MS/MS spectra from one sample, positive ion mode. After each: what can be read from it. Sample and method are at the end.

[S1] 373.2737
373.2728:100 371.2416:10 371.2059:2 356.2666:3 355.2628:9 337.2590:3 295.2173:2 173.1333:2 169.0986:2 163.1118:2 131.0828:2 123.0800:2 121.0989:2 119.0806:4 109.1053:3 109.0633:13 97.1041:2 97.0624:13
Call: The ion is C24H37O3+. Observed at 6.0 min.

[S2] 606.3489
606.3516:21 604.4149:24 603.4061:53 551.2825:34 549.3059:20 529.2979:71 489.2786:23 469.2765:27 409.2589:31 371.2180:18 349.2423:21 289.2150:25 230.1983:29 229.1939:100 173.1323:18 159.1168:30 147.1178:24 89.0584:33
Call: Tentative composition C29H52NO12+. This scan alone may not settle the call. Observed at 6.0 min.
Peaks:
- m/z 159.1168 C12H15+
- m/z 173.1323 C13H17+
- m/z 229.1939 C17H25+
- m/z 289.2150 C19H29O2+
- m/z 409.2589 C23H37O6+
- m/z 469.2765 C25H41O8+
- m/z 529.2979 C27H45O10+
- m/z 606.3516 C29H52NO12+ (precursor)

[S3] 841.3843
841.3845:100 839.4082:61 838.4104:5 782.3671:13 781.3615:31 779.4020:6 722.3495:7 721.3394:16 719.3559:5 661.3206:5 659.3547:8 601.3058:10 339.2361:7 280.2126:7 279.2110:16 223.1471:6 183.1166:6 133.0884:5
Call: Tentative composition C39H62NaO18+. Another ion of the same compound would help confirm this. Observed at 6.0 min.
Peaks:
- m/z 183.1166 C14H15+
- m/z 223.1471 C17H19+
- m/z 279.2110 C21H27+
- m/z 339.2361 C16H35O7+
- m/z 661.3206 C33H50NaO12+
- m/z 719.3559 C36H56NaO13+
- m/z 841.3845 C39H62NaO18+ (precursor)

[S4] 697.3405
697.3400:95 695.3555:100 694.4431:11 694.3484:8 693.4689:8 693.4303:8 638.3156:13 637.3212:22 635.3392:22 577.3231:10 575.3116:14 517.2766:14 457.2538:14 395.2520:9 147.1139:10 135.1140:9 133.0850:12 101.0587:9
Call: Tentative composition C33H54NaO14+. This scan alone may not settle the call. Observed at 6.0 min.

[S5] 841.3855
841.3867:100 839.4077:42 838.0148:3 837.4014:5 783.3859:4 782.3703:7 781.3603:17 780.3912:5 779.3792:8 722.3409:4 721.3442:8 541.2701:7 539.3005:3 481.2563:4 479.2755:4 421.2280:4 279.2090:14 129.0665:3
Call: Tentative composition C39H62NaO18+. Another ion of the same compound would help confirm this. Observed at 6.0 min.
Peaks:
- m/z 479.2755 C28H40NaO5+
- m/z 481.2563 C27H38NaO6+
- m/z 539.3005 C23H48NaO12+
- m/z 721.3442 C37H53O14+
- m/z 779.3792 C38H60NaO15+
- m/z 780.3912 C38H61NaO15+•
- m/z 781.3603 C37H58NaO16+
- m/z 841.3867 C39H62NaO18+ (precursor)

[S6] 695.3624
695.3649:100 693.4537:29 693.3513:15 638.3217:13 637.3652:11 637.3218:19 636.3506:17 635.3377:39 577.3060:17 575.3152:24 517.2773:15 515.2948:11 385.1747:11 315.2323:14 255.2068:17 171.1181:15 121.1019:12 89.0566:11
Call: The ion is C36H55O13+. This scan alone may not settle the call. Observed at 6.0 min.

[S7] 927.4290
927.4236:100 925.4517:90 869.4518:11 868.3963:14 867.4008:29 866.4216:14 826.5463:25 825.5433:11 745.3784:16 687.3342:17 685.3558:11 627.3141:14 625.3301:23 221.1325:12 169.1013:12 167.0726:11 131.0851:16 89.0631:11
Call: Low-mass fragments fit 169.1013 C13H13+, 131.0851 C10H11+. No formula scored well. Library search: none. Observed at 6.0 min.

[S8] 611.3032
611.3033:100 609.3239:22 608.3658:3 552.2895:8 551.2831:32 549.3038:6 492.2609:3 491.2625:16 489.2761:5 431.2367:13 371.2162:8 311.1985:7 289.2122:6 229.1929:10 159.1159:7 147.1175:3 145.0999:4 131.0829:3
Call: Tentative composition C29H48NaO12+. This scan alone may not settle the call. Observed at 6.0 min.
Peaks:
- m/z 145.0999 C11H13+
- m/z 147.1175 C11H15+
- m/z 159.1159 C12H15+
- m/z 289.2122 C17H30NaO2+
- m/z 371.2162 C21H32NaO4+
- m/z 549.3038 C28H46NaO9+
- m/z 611.3033 C29H48NaO12+ (precursor)

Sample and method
Organism or sample type: Homo sapiens
Instrument: maXis impact HD
Extract: 90% ethanol-water
Material: stool (fecal swab)
Method: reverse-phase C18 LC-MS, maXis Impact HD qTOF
Dataset: American Gut Phase 1 - Metabolomics
Repository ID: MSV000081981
